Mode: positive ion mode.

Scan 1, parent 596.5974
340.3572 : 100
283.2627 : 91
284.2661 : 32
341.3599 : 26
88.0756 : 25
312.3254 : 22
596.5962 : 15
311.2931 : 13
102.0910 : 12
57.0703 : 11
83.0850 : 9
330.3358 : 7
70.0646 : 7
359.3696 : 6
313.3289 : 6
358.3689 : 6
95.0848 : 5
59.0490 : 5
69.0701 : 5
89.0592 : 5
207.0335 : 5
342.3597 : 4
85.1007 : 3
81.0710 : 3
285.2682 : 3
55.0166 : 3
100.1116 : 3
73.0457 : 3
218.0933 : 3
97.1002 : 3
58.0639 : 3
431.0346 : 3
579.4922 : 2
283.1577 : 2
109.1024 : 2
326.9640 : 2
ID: Best ion formula, uncertain: C38H78NO3+. RT 9.3 min.
Peak formulas, by exact mass: 57.0703 C4H9+; 59.0490 C3H7O+; 69.0701 C5H9+; 70.0646 C4H8N+; 83.0850 C6H11+; 88.0756 C4H10NO+; 95.0848 C7H11+; 102.0910 C5H12NO+; 283.2627 C18H35O2+; 311.2931 C20H39O2+; 312.3254 C20H42NO+; 330.3358 C20H44NO2+; 340.3572 C22H46NO+; 358.3689 C22H48NO2+; 596.5962 C38H78NO3+ (precursor)

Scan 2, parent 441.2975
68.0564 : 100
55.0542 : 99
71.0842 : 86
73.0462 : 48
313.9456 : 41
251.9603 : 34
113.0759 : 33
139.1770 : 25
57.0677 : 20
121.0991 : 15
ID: Ion formula C26H42NaO4+; adduct and structure open. A better scan would help confirm this. Much of the strong signal is not assigned to this ion. RT 9.4 min.

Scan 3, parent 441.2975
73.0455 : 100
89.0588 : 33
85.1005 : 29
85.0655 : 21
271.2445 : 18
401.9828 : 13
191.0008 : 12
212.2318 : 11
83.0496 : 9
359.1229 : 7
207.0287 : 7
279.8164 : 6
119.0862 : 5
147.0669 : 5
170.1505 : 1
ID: Best ion formula, uncertain: C26H42NaO4+. A better scan would help confirm this. Much of the strong signal is not assigned to this ion. RT 9.4 min.

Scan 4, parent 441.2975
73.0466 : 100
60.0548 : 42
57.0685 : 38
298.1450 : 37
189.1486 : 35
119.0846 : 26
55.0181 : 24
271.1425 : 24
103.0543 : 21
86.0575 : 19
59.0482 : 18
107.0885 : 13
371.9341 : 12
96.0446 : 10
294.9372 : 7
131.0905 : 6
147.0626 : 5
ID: Best ion formula, uncertain: C26H42NaO4+. Much of the strong signal is not assigned to this ion. RT 9.4 min.

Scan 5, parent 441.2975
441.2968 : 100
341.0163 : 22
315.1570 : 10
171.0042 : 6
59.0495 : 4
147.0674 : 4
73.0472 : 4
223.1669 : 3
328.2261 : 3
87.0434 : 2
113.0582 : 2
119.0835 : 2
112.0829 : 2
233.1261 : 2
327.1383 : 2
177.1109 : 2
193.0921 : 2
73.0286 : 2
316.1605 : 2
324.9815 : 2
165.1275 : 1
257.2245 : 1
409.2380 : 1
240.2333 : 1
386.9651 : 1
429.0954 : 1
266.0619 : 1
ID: Best ion formula, uncertain: C26H42NaO4+. RT 9.4 min.

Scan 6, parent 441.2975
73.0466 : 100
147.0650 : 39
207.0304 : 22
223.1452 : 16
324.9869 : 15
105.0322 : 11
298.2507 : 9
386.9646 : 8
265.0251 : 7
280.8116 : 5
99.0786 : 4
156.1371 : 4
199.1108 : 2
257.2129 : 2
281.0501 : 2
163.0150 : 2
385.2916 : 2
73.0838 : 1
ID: Ion formula C26H42NaO4+; adduct and structure open. This ion alone may not settle the call. Much of the strong signal is not assigned to this ion. RT 9.4 min.

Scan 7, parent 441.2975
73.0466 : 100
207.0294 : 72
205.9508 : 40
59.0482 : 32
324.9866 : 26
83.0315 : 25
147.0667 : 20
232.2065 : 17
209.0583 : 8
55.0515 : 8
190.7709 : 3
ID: Best ion formula, uncertain: C26H42NaO4+. A better scan would help confirm this. Much of the strong signal is not assigned to this ion. RT 9.4 min.

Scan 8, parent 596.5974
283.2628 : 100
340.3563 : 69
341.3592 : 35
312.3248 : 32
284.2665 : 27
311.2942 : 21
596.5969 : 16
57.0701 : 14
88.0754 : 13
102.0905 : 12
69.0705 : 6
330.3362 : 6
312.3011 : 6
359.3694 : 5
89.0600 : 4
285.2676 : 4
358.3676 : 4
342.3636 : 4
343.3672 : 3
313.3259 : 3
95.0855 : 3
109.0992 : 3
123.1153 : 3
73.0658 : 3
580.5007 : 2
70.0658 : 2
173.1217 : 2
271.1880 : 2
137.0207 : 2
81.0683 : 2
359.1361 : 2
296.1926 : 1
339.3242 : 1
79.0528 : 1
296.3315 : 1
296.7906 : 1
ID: Best ion formula, uncertain: C38H78NO3+. RT 9.4 min.
Peak formulas, by exact mass: 57.0701 C4H9+; 69.0705 C5H9+; 88.0754 C4H10NO+; 102.0905 C5H12NO+; 283.2628 C18H35O2+; 311.2942 C20H39O2+; 312.3248 C20H42NO+; 330.3362 C20H44NO2+; 340.3563 C22H46NO+; 358.3676 C22H48NO2+; 596.5969 C38H78NO3+ (precursor)

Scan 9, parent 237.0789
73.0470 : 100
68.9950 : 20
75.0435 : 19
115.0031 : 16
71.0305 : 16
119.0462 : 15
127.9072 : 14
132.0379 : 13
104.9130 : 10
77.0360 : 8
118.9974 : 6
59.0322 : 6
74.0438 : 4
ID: Likely siloxane background ion. A better scan would help confirm this. RT 9.4 min.

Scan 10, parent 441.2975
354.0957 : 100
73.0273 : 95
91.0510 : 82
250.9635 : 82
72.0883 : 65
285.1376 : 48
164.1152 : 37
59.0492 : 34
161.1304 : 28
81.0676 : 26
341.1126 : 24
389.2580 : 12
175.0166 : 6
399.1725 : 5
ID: Ion formula C26H42NaO4+; adduct and structure open. A better scan would help confirm this. Much of the strong signal is not assigned to this ion. RT 9.4 min.

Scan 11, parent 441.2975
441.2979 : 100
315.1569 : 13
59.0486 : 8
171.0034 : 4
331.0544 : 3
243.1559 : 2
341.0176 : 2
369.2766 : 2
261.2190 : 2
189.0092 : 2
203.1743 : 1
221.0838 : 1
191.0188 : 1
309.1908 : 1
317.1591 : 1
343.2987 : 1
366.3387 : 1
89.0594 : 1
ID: C26H42NaO4+; most likely C26H42O4 as [M+Na]+. No structure assigned. Likely class: Benzene and substituted derivatives. RT 9.5 min.
Peak formulas, by exact mass: 59.0486 C3H7O+; 243.1559 C11H24NaO4+; 261.2190 C16H30NaO+; 315.1569 C17H24NaO4+; 441.2979 C26H42NaO4+ (precursor)
Chance of each structure for C26H42O4 [M+Na]+: Diisononyl phthalate, CC(C)CCCCCCOC(=O)c1ccccc1C(=O)OCCCCCCC(C)C 44%; Bis(3,5,5-trimethylhexyl) phthalate, CC(CCOC(=O)c1ccccc1C(=O)OCCC(C)CC(C)(C)C)CC(C)(C)C 4%; other 52%

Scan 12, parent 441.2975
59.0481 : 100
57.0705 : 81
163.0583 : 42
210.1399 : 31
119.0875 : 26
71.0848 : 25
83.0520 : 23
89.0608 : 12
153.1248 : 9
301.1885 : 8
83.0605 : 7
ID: Ion formula C26H42NaO4+; adduct and structure open. A better scan would help confirm this. RT 9.5 min.

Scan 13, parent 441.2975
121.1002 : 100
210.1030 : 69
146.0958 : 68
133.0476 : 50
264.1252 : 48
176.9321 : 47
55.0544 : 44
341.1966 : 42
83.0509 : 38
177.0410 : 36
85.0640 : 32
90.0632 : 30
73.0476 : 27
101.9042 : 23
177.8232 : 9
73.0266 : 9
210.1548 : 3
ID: Best ion formula, uncertain: C26H42NaO4+. A better scan would help confirm this. Much of the strong signal is not assigned to this ion. RT 9.5 min.

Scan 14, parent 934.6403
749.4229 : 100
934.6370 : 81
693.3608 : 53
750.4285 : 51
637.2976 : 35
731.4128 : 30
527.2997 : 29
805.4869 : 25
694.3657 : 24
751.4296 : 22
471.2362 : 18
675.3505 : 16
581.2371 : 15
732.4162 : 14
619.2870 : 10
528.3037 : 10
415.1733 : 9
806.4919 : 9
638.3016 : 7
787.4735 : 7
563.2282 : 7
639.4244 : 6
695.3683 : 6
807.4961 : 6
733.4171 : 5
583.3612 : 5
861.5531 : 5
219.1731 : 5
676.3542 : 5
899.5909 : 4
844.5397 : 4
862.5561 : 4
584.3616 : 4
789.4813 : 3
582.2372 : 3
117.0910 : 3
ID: [M+NH4]+ of C56H84O10, probably CC(C)(C)c1cc(CCC(=O)OCC(CO)(COC(=O)CCc2cc(C(C)(C)C)c(O)c(C(C)(C)C)c2)COC(=O)CCc2cc(C(C)(C)C)c(O)c(C(C)(C)C)c2)cc(C(C)(C)C)c1O. A better scan would help confirm this. RT 9.5 min.
Peak formulas, by exact mass: 219.1731 C15H23O+; 415.1733 C23H27O7+; 471.2362 C27H35O7+; 527.2997 C31H43O7+; 581.2371 C32H37O10+; 583.3612 C35H51O7+; 637.2976 C36H45O10+; 639.4244 C39H59O7+; 693.3608 C40H53O10+; 749.4229 C44H61O10+; 805.4869 C48H69O10+; 861.5531 C52H77O10+ (loss of C4H11N); 934.6370 C56H88NO10+ (precursor)
Chance of each structure for C56H84O10 [M+NH4]+: CC(C)(C)c1cc(CCC(=O)OCC(CO)(COC(=O)CCc2cc(C(C)(C)C)c(O)c(C(C)(C)C)c2)COC(=O)CCc2cc(C(C)(C)C)c(O)c(C(C)(C)C)c2)cc(C(C)(C)C)c1O 70%; other 30%

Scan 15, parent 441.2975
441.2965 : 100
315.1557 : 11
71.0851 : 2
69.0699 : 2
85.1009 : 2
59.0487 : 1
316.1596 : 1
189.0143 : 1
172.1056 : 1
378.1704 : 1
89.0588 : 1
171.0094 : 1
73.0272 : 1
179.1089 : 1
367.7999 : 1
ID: C26H42NaO4+; most likely C26H42O4 as [M+Na]+. No structure assigned. Likely class: Benzene and substituted derivatives. RT 9.5 min.
Peak formulas, by exact mass: 59.0487 C3H7O+; 69.0699 C5H9+; 71.0851 C5H11+; 85.1009 C6H13+; 315.1557 C17H24NaO4+; 441.2965 C26H42NaO4+ (precursor)
Chance of each structure for C26H42O4 [M+Na]+: Diisononyl phthalate, CC(C)CCCCCCOC(=O)c1ccccc1C(=O)OCCCCCCC(C)C 24%; Dinonyl phthalate, CCCCCCCCCOC(=O)c1ccccc1C(=O)OCCCCCCCCC 6%; Di(2-nonyl) phthalate, CCCCCCCC(C)OC(=O)c1ccccc1C(=O)OC(C)CCCCCCC 5%; 2-O-(4-methyloctyl) 1-O-nonyl benzene-1,2-dicarboxylate, CCCCCCCCCOC(=O)c1ccccc1C(=O)OCCCC(C)CCCC 5%; bis(2-methyloctyl) benzene-1,2-dicarboxylate, CCCCCCC(C)COC(=O)c1ccccc1C(=O)OCC(C)CCCCCC 4%; other 56%

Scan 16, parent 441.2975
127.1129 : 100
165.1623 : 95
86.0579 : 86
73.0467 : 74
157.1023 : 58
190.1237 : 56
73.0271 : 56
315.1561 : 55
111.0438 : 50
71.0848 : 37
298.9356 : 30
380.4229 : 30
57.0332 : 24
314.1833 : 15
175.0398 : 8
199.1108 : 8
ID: Best ion formula, uncertain: C26H42NaO4+. A better scan would help confirm this. RT 9.5 min.

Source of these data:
Mass spectrometer: 6545 Q-TOF LC/MS
Sample: method: Agilent 6545 Q-TOF LC/MS; run type: blank
Dataset: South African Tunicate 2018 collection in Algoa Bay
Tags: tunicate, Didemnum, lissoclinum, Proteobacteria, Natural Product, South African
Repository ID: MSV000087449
